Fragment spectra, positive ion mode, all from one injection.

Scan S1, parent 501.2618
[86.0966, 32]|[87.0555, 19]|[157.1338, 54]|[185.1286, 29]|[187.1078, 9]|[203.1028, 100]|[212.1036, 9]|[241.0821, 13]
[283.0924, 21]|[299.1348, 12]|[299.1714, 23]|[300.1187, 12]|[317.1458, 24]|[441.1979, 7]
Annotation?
By mass alone: 157.1338 C8H17N2O+, 87.0555 C3H7N2O+, 86.0966 C5H12N+. RT = 0.5 min

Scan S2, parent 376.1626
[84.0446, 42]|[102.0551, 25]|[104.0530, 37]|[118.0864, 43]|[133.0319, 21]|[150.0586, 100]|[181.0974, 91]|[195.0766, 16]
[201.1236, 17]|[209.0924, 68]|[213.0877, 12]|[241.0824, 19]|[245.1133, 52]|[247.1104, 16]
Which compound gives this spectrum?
By mass alone: 118.0864 C5H12NO2+, 102.0551 C4H8NO2+, 84.0446 C4H6NO+. RT = 0.5 min

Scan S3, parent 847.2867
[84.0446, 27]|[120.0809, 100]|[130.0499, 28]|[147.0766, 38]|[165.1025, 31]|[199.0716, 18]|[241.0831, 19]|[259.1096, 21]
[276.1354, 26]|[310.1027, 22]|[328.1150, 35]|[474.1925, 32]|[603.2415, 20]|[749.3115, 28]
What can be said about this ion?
Tentative composition C32H48N8O17P+. RT = 0.6 min.
Peaks: 84.0446 = C4H6NO+ | 120.0809 = C8H10N+ | 130.0499 = C5H8NO3+ | 147.0766 = C5H11N2O3+ | 165.1025 = C9H13N2O+ | 749.3115 = C32H45N8O13+ loss of H3PO4

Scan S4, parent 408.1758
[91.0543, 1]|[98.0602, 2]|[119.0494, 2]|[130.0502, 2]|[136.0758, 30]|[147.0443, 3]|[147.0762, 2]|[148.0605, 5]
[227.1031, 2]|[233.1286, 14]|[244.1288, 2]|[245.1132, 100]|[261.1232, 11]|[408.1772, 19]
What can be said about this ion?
Likely Tyr-Pro-Glu, NC(Cc1ccc(O)cc1)C(=O)N1CCCC1C(=O)NC(CCC(=O)O)C(=O)O or a close isomer (C19H25N3O7, [M+H]+). Class: Polypeptides. RT = 0.6 min.
Candidates for C19H25N3O7 [M+H]+, with the chance of each: Tyr-Pro-Glu, NC(Cc1ccc(O)cc1)C(=O)N1CCCC1C(=O)NC(CCC(=O)O)C(=O)O 77% | something else 23%
Peaks: 136.0758 = C8H10NO+ | 148.0605 = C5H10NO4+ | 233.1286 = C13H17N2O2+ loss of C6H9NO5 | 245.1132 = C10H17N2O5+ loss of C9H9NO2 | 261.1232 = C14H17N2O3+ loss of C5H9NO4 | 408.1772 = C19H26N3O7+ (precursor)

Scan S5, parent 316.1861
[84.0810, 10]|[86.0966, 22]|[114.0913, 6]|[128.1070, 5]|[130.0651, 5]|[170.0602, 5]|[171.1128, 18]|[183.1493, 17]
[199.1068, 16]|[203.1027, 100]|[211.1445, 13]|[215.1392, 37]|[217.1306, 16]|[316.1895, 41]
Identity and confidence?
Tentatively Ile-Pro-Ser, CCC(C)C(N)C(=O)N1CCCC1C(=O)NC(CO)C(=O)O or a related isomer (C14H25N3O5, [M+H]+). Class: Polypeptides. RT = 0.6 min.
Candidates for C14H25N3O5 [M+H]+, with the chance of each: Ile-Pro-Ser, CCC(C)C(N)C(=O)N1CCCC1C(=O)NC(CO)C(=O)O 25% | Leu-Pro-Ser, CC(C)CC(N)C(=O)N1CCCC1C(=O)NC(CO)C(=O)O 20% | something else 55%
Peaks: 84.0810 = C5H10N+ | 86.0966 = C5H12N+ | 114.0913 = C6H12NO+ | 128.1070 = C7H14NO+ loss of C7H12N2O4 | 130.0651 = C9H8N+ loss of C5H18N2O5 | 170.0602 = C11H8NO+ loss of C3H18N2O4 | 171.1128 = C8H15N2O2+ loss of C6H11NO3 | 183.1493 = C10H19N2O+ loss of C4H7NO4 | 199.1068 = C9H15N2O3+ loss of C5H11NO2 | 203.1027 = C8H15N2O4+ loss of C6H11NO | 211.1445 = C11H19N2O2+ loss of C3H7NO3 | 215.1392 = C10H19N2O3+ loss of C4H7NO2 | 316.1895 = C14H26N3O5+ (precursor)

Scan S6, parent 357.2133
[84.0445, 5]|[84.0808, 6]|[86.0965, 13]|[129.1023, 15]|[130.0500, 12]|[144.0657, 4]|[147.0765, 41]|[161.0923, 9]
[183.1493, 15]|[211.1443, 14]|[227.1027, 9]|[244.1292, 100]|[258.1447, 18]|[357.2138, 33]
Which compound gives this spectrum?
Tentatively Ile-Pro-Gln, CCC(C)C(N)C(=O)N1CCCC1C(=O)NC(CCC(N)=O)C(=O)O or a related isomer (C16H28N4O5, [M+H]+). RT = 0.7 min.
Candidates for C16H28N4O5 [M+H]+, with the chance of each: Ile-Pro-Gln, CCC(C)C(N)C(=O)N1CCCC1C(=O)NC(CCC(N)=O)C(=O)O 38% | Leu-Pro-Gln, CC(C)CC(N)C(=O)N1CCCC1C(=O)NC(CCC(N)=O)C(=O)O 20% | something else 42%
Peaks: 84.0445 = C4H6NO+ | 84.0808 = C5H10N+ | 86.0965 = C5H12N+ | 129.1023 = C6H13N2O+ | 130.0500 = C5H8NO3+ | 144.0657 = C6H10NO3+ | 147.0765 = C5H11N2O3+ | 161.0923 = C6H13N2O3+ loss of C10H16N2O2 | 183.1493 = C10H19N2O+ loss of C6H10N2O4 | 211.1443 = C11H19N2O2+ loss of C5H10N2O3 | 227.1027 = C10H15N2O4+ loss of C6H14N2O | 244.1292 = C10H18N3O4+ loss of C6H11NO | 258.1447 = C11H20N3O4+ loss of C5H9NO | 357.2138 = C16H29N4O5+ (precursor)

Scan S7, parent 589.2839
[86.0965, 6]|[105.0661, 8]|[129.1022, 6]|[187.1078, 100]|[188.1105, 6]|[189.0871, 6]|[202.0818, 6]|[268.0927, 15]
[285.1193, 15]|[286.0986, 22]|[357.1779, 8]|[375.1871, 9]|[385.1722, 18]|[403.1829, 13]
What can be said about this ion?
C24H41N6O11+; most likely C24H40N6O11 as [M+H]+. No structure assigned. RT = 0.7 min.
Peaks: 86.0965 = C5H12N+ | 105.0661 = C3H9N2O2+ | 129.1022 = C6H13N2O+ | 187.1078 = C8H15N2O3+ | 189.0871 = C7H13N2O4+ | 202.0818 = C7H12N3O4+ | 268.0927 = C11H14N3O5+ | 357.1779 = C15H25N4O6+ | 403.1829 = C16H27N4O8+ loss of C8H14N2O3

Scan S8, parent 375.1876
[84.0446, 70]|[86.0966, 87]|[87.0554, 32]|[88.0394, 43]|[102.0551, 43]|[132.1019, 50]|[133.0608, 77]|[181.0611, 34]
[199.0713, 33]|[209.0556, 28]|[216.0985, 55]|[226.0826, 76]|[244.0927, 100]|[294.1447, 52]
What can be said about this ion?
Tentatively Asp-Gln-Ile, CCC(C)C(NC(=O)C(CCC(N)=O)NC(=O)C(N)CC(=O)O)C(=O)O or a related isomer (C15H26N4O7, [M+H]+). RT = 0.8 min.
Peaks: 84.0446 = C4H6NO+ | 86.0966 = C5H12N+ | 87.0554 = C3H7N2O+ | 88.0394 = C3H6NO2+ | 102.0551 = C4H8NO2+ | 132.1019 = C6H14NO2+ | 133.0608 = C4H9N2O3+ | 181.0611 = C8H9N2O3+ loss of C7H18N2O4 | 199.0713 = C8H11N2O4+ loss of C7H16N2O3 | 216.0985 = C8H14N3O4+ loss of C7H13NO3 | 226.0826 = C9H12N3O4+ loss of C6H15NO3 | 244.0927 = C9H14N3O5+ loss of C6H13NO2 | 294.1447 = C14H20N3O4+ loss of CH7NO3

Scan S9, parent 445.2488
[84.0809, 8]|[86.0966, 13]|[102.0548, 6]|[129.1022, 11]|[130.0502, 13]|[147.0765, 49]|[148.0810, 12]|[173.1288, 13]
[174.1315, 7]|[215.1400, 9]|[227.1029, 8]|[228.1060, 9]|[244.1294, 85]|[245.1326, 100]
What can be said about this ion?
By mass alone: 147.0765 C5H11N2O3+, 130.0502 C5H8NO3+, 102.0548 C4H8NO2+, 86.0966 C5H12N+, 84.0809 C5H10N+. Tentative formulas, best first: C20H37N4O5S+, score 0.12. RT = 0.8 min

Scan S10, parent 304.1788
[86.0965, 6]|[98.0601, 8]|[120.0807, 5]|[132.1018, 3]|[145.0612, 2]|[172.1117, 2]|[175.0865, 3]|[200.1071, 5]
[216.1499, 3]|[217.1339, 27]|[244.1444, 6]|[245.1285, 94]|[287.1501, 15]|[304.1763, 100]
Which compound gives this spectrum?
Likely N=C(N)NCCCC1NC(=O)C(Cc2ccccc2)NC1=O or a close isomer (C15H21N5O2, [M+H]+). Class: Carboxylic acids and derivatives. RT = 0.9 min.
Candidates for C15H21N5O2 [M+H]+, with the chance of each: N=C(N)NCCCC1NC(=O)C(Cc2ccccc2)NC1=O 75% | something else 25%
Peaks: 86.0965 = C5H12N+ | 98.0601 = C5H8NO+ | 120.0807 = C8H10N+ loss of C7H12N4O2 | 200.1071 = C13H14NO+ loss of C2H8N4O | 217.1339 = C13H17N2O+ loss of C2H5N3O | 244.1444 = C14H18N3O+ loss of CH4N2O | 245.1285 = C14H17N2O2+ loss of CH5N3 | 287.1501 = C15H19N4O2+ loss of NH3 | 304.1763 = C15H22N5O2+ (precursor)

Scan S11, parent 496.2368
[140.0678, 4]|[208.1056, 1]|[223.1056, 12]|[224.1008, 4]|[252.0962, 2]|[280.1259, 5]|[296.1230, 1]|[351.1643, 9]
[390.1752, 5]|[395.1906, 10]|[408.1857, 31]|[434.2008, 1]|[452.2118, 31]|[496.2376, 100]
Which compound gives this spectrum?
Tentative composition C20H35N5NaO8+. Another ion of the same compound would help confirm this. RT = 0.9 min.
Peaks: 140.0678 = C5H11NNaO2+ | 223.1056 = C9H16N2NaO3+ | 224.1008 = C8H15N3NaO3+ | 252.0962 = C9H15N3NaO4+ | 351.1643 = C14H24N4NaO5+ loss of C6H11NO3 | 390.1752 = C16H25N5NaO5+ loss of C4H10O3 | 408.1857 = C16H27N5NaO6+ loss of C4H8O2 | 496.2376 = C20H35N5NaO8+ (precursor)

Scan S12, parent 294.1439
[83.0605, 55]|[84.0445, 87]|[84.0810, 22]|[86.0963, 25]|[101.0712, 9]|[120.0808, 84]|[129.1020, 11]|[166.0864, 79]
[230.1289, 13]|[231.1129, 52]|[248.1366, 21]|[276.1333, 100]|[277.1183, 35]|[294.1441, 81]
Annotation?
Tentatively Gln-Phe, NC(=O)CCC(N)C(=O)NC(Cc1ccccc1)C(=O)O or a related isomer (C14H19N3O4, [M+H]+). Class: Carboxylic acids and derivatives. RT = 1.0 min.
Candidates for C14H19N3O4 [M+H]+, with the chance of each: Gln-Phe, NC(=O)CCC(N)C(=O)NC(Cc1ccccc1)C(=O)O 68% | something else 32%
Peaks: 83.0605 = C4H7N2+ | 84.0445 = C4H6NO+ | 84.0810 = C5H10N+ | 86.0963 = C5H12N+ | 101.0712 = C4H9N2O+ loss of C10H11NO3 | 120.0808 = C8H10N+ loss of C6H10N2O4 | 129.1020 = C6H13N2O+ loss of C8H7NO3 | 166.0864 = C9H12NO2+ loss of C5H8N2O2 | 230.1289 = C13H16N3O+ loss of CH2O2 + H2O | 231.1129 = C13H15N2O2+ loss of CH5NO2 | 276.1333 = C14H18N3O3+ loss of H2O | 277.1183 = C14H17N2O4+ loss of NH3 | 294.1441 = C14H20N3O4+ (precursor)

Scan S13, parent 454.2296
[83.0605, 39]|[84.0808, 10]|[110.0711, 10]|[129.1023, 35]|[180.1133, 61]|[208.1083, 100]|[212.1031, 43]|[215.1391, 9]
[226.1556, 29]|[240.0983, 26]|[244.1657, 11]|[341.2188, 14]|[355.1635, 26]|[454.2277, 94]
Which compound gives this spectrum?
Tentative composition C20H32N5O7+. RT = 1.0 min.
Peaks: 83.0605 = C4H7N2+ | 84.0808 = C5H10N+ | 110.0711 = C5H8N3+ | 129.1023 = C6H13N2O+ | 180.1133 = C9H14N3O+ | 208.1083 = C10H14N3O2+ | 212.1031 = C9H14N3O3+ | 215.1391 = C10H19N2O3+ | 226.1556 = C11H20N3O2+ | 240.0983 = C10H14N3O4+ | 244.1657 = C11H22N3O3+ | 341.2188 = C16H29N4O4+ loss of C4H3NO3 | 454.2277 = C20H32N5O7+ (precursor)

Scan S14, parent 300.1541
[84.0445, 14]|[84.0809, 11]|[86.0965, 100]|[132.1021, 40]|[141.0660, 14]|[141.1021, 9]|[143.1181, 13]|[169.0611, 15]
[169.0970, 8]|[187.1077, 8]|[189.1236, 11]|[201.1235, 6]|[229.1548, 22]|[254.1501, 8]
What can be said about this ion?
C13H22N3O5+; most likely C13H21N3O5 as [M+H]+. No structure assigned. RT = 1.0 min.
Candidates for C13H21N3O5 [M+H]+, with the chance of each: CC(C)CC(NC(=O)CNC(=O)C1CCC(=O)N1)C(=O)O (in silico) 15% | something else 85%
Peaks: 84.0445 = C4H6NO+ | 84.0809 = C5H10N+ | 86.0965 = C5H12N+ | 132.1021 = C6H14NO2+ loss of C7H8N2O3 | 141.0660 = C6H9N2O2+ loss of C7H13NO3 | 141.1021 = C7H13N2O+ loss of C6H9NO4 | 143.1181 = C7H15N2O+ loss of C6H7NO4 | 169.0611 = C7H9N2O3+ loss of C6H13NO2 | 169.0970 = C8H13N2O2+ loss of C5H9NO3 | 187.1077 = C8H15N2O3+ loss of C5H7NO2 | 189.1236 = C8H17N2O3+ loss of C5H5NO2 | 201.1235 = C9H17N2O3+ loss of C4H5NO2 | 229.1548 = C11H21N2O3+ loss of C2HNO2 | 254.1501 = C12H20N3O3+ loss of CH2O2

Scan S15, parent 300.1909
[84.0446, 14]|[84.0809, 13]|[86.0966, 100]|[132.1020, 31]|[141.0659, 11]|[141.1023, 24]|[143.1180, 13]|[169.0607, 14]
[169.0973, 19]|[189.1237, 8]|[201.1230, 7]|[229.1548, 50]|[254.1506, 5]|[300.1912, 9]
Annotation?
By mass alone: 169.0607 C7H9N2O3+, 141.0659 C6H9N2O2+, 86.0966 C5H12N+, 84.0809 C5H10N+, 84.0446 C4H6NO+. Tentative formulas, best first: C14H26N3O4+, score 0.10. RT = 1.0 min

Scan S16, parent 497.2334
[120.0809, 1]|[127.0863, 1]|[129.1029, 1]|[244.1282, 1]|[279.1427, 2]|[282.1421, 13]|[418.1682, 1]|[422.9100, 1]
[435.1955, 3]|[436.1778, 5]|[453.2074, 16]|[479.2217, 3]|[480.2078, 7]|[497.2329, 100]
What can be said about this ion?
C19H34N6NaO8+; most likely C19H34N6O8 as [M+Na]+. No structure assigned. RT = 1.0 min.
Peaks: 120.0809 = C8H10N+ | 127.0863 = C6H11N2O+ | 129.1029 = C6H13N2O+ | 435.1955 = C17H28N6NaO6+ loss of C2H6O2 | 479.2217 = C19H32N6NaO7+ loss of H2O | 480.2078 = C19H31N5NaO8+ loss of NH3 | 497.2329 = C19H34N6NaO8+ (precursor)

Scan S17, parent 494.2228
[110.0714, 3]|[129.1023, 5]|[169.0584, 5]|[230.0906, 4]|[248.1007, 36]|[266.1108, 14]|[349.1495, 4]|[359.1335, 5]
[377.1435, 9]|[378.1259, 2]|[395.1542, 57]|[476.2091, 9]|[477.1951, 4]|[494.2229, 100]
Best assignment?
C20H33N5NaO8+; most likely C20H33N5O8 as [M+Na]+. No structure assigned. RT = 1.1 min.
Peaks: 110.0714 = C5H8N3+ | 129.1023 = C6H13N2O+ | 169.0584 = C5H10N2NaO3+ | 230.0906 = C10H13N3NaO2+ | 248.1007 = C10H15N3NaO3+ | 377.1435 = C15H22N4NaO6+ loss of C5H11NO2 | 395.1542 = C15H24N4NaO7+ loss of C5H9NO | 477.1951 = C20H30N4NaO8+ loss of NH3 | 494.2229 = C20H33N5NaO8+ (precursor)

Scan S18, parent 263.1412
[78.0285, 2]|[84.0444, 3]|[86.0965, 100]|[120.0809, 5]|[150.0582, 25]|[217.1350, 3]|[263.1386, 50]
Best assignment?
By mass alone: 86.0965 C5H12N+. Tentative formulas, best first: C11H23N2O3S+, score 0.17. RT = 1.2 min

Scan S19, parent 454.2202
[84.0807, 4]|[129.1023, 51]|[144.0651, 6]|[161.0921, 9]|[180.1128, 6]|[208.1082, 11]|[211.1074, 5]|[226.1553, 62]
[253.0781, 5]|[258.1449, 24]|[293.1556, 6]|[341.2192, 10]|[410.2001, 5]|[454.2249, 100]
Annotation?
By mass alone: 161.0921 C6H13N2O3+, 144.0651 C6H10NO3+, 84.0807 C5H10N+. RT = 1.3 min

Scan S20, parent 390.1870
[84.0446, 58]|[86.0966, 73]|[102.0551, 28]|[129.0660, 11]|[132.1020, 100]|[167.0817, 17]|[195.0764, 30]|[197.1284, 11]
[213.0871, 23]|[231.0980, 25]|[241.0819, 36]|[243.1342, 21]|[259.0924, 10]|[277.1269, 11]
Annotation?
Tentatively Glu-Glu-Leu, CC(C)CC(NC(=O)C(CCC(=O)O)NC(=O)C(N)CCC(=O)O)C(=O)O or a related isomer (C16H27N3O8, [M+H]+). Class: Polypeptides. RT = 1.3 min.
Candidates for C16H27N3O8 [M+H]+, with the chance of each: Glu-Glu-Leu, CC(C)CC(NC(=O)C(CCC(=O)O)NC(=O)C(N)CCC(=O)O)C(=O)O 34% | Glu-Glu-Ile, CCC(C)C(NC(=O)C(CCC(=O)O)NC(=O)C(N)CCC(=O)O)C(=O)O 10% | something else 56%
Peaks: 84.0446 = C4H6NO+ | 86.0966 = C5H12N+ | 102.0551 = C4H8NO2+ | 129.0660 = C5H9N2O2+ | 132.1020 = C6H14NO2+ | 167.0817 = C8H11N2O2+ | 195.0764 = C9H11N2O3+ loss of C7H17NO5 | 197.1284 = C10H17N2O2+ loss of C6H11NO6 | 213.0871 = C9H13N2O4+ loss of C7H15NO4 | 231.0980 = C9H15N2O5+ loss of C7H13NO3 | 241.0819 = C10H13N2O5+ loss of C6H15NO3 | 243.1342 = C11H19N2O4+ loss of C5H9NO4 | 259.0924 = C10H15N2O6+ loss of C6H13NO2

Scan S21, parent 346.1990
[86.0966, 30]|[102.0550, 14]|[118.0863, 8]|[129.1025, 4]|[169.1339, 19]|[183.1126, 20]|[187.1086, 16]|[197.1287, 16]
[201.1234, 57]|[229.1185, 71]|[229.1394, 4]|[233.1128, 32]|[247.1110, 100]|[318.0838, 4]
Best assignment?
C15H28N3O6+; most likely C15H27N3O6 as [M+H]+. No structure assigned. RT = 1.3 min.
Candidates for C15H27N3O6 [M+H]+, with the chance of each: Glu-Val-Val, CC(C)C(NC(=O)C(NC(=O)C(N)CCC(=O)O)C(C)C)C(=O)O 45% | Val-Glu-Val, CC(C)C(N)C(=O)NC(CCC(=O)O)C(=O)NC(C(=O)O)C(C)C 4% | Leu-Asp-Val, CC(C)CC(N)C(=O)NC(CC(=O)O)C(=O)NC(C(=O)O)C(C)C 3% | something else 48%
Peaks: 86.0966 = C5H12N+ | 102.0550 = C4H8NO2+ | 118.0863 = C5H12NO2+ | 129.1025 = C6H13N2O+ | 169.1339 = C9H17N2O+ loss of C6H11NO5 | 183.1126 = C9H15N2O2+ loss of C6H13NO4 | 187.1086 = C8H15N2O3+ loss of C7H13NO3 | 197.1287 = C10H17N2O2+ loss of C5H11NO4 | 201.1234 = C9H17N2O3+ loss of C6H11NO3 | 229.1185 = C10H17N2O4+ loss of C5H11NO2 | 233.1128 = C9H17N2O5+ loss of C6H11NO

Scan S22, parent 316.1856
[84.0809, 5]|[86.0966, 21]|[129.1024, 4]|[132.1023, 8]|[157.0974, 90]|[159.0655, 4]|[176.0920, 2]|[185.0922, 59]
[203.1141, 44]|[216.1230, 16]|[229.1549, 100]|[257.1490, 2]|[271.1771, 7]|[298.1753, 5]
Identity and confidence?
C14H26N3O5+; most likely C14H25N3O5 as [M+H]+. No structure assigned. RT = 1.4 min.
Candidates for C14H25N3O5 [M+H]+, with the chance of each: Ser-Pro-Ile, CCC(C)C(NC(=O)C1CCCN1C(=O)C(N)CO)C(=O)O 30% | Ser-Pro-Leu, CC(C)CC(NC(=O)C1CCCN1C(=O)C(N)CO)C(=O)O 21% | something else 49%
Peaks: 84.0809 = C5H10N+ | 86.0966 = C5H12N+ | 132.1023 = C6H14NO2+ loss of C8H12N2O3 | 157.0974 = C7H13N2O2+ loss of C7H13NO3 | 185.0922 = C8H13N2O3+ loss of C6H13NO2 | 216.1230 = C10H18NO4+ loss of C4H8N2O | 229.1549 = C11H21N2O3+ loss of C3H5NO2 | 298.1753 = C14H24N3O4+ loss of H2O

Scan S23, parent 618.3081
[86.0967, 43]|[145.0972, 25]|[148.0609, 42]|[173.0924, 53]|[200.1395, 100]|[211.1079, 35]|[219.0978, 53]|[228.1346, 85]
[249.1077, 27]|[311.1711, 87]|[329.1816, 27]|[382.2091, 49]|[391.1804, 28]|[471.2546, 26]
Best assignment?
By mass alone: 145.0972 C6H13N2O2+, 86.0967 C5H12N+. Tentative formulas, best first: C24H48N3O15+, score 0.14. RT = 1.4 min

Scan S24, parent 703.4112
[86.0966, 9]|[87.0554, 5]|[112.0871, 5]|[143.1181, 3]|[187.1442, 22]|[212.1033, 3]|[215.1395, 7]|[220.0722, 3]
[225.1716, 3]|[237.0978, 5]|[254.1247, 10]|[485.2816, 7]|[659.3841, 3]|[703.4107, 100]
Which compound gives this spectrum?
By mass alone: 143.1181 C7H15N2O+, 87.0554 C3H7N2O+, 86.0966 C5H12N+. RT = 1.4 min

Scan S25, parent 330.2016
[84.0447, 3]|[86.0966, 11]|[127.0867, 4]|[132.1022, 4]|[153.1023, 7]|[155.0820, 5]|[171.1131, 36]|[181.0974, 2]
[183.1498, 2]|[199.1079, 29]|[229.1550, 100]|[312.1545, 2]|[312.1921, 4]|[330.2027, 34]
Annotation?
Tentatively Thr-Pro-Ile, CCC(C)C(NC(=O)C1CCCN1C(=O)C(N)C(C)O)C(=O)O or a related isomer (C15H27N3O5, [M+H]+). RT = 1.4 min.
Candidates for C15H27N3O5 [M+H]+, with the chance of each: Thr-Pro-Ile, CCC(C)C(NC(=O)C1CCCN1C(=O)C(N)C(C)O)C(=O)O 42% | Thr-Pro-Leu, CC(C)CC(NC(=O)C1CCCN1C(=O)C(N)C(C)O)C(=O)O 17% | something else 41%
Peaks: 86.0966 = C5H12N+ | 127.0867 = C6H11N2O+ | 132.1022 = C6H14NO2+ loss of C9H14N2O3 | 153.1023 = C8H13N2O+ loss of C7H15NO4 | 155.0820 = C7H11N2O2+ loss of C8H17NO3 | 171.1131 = C8H15N2O2+ loss of C7H13NO3 | 199.1079 = C9H15N2O3+ loss of C6H13NO2 | 229.1550 = C11H21N2O3+ loss of C4H7NO2 | 330.2027 = C15H28N3O5+ (precursor)

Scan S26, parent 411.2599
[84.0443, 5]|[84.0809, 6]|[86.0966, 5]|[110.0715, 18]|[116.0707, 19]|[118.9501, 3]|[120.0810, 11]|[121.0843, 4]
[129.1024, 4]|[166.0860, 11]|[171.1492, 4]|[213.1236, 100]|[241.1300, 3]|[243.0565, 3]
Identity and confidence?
Tentative composition C20H35N4O5+. RT = 1.5 min.
Peaks: 84.0443 = C4H6NO+ | 84.0809 = C5H10N+ | 86.0966 = C5H12N+ | 110.0715 = C5H8N3+ | 116.0707 = C5H10NO2+ | 120.0810 = C8H10N+ | 129.1024 = C6H13N2O+ | 166.0860 = C9H12NO2+ | 213.1236 = C10H17N2O3+ loss of C10H18N2O2

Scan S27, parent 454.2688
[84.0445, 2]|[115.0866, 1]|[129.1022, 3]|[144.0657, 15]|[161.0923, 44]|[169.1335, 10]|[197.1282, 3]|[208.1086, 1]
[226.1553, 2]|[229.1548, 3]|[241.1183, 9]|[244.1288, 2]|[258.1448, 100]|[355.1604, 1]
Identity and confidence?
Tentative composition C26H36N3O4+. RT = 1.5 min.
Peaks: 144.0657 = C6H10NO3+ | 161.0923 = C6H13N2O3+ | 169.1335 = C9H17N2O+ | 241.1183 = C11H17N2O4+ | 258.1448 = C11H20N3O4+ loss of C15H16

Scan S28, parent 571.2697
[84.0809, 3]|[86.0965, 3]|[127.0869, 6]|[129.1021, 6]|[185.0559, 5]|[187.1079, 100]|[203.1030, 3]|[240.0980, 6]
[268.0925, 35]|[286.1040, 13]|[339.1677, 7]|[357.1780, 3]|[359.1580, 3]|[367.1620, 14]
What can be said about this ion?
C24H39N6O10+; most likely C24H38N6O10 as [M+H]+. No structure assigned. RT = 1.5 min.
Peaks: 127.0869 = C6H11N2O+ | 129.1021 = C6H13N2O+ | 185.0559 = C7H9N2O4+ | 187.1079 = C8H15N2O3+ | 240.0980 = C10H14N3O4+ | 268.0925 = C11H14N3O5+ | 286.1040 = C11H16N3O6+ | 339.1677 = C15H23N4O5+

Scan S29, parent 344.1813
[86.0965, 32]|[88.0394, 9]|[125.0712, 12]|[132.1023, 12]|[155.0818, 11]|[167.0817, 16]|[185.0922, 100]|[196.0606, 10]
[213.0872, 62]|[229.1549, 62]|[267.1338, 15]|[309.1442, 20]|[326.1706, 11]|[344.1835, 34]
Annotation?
Tentatively Asp-Pro-Ile, CCC(C)C(NC(=O)C1CCCN1C(=O)C(N)CC(=O)O)C(=O)O or a related isomer (C15H25N3O6, [M+H]+). RT = 1.5 min.
Candidates for C15H25N3O6 [M+H]+, with the chance of each: Asp-Pro-Ile, CCC(C)C(NC(=O)C1CCCN1C(=O)C(N)CC(=O)O)C(=O)O 34% | Asp-Pro-Leu, CC(C)CC(NC(=O)C1CCCN1C(=O)C(N)CC(=O)O)C(=O)O 16% | something else 50%
Peaks: 86.0965 = C5H12N+ | 88.0394 = C3H6NO2+ | 125.0712 = C6H9N2O+ | 132.1023 = C6H14NO2+ | 155.0818 = C7H11N2O2+ loss of C8H15NO4 | 167.0817 = C8H11N2O2+ loss of C7H15NO4 | 185.0922 = C8H13N2O3+ loss of C7H13NO3 | 196.0606 = C9H10NO4+ loss of C6H16N2O2 | 213.0872 = C9H13N2O4+ loss of C6H13NO2 | 229.1549 = C11H21N2O3+ loss of C4H5NO3 | 267.1338 = C13H19N2O4+ loss of C2H7NO2 | 309.1442 = C15H21N2O5+ loss of H2O + NH3 | 326.1706 = C15H24N3O5+ loss of H2O | 344.1835 = C15H26N3O6+ (precursor)

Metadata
Source: Bacillus subtilis
Mass spectrometer: Q-Exactive
Genotype: surfactin (srf) knockout
Project: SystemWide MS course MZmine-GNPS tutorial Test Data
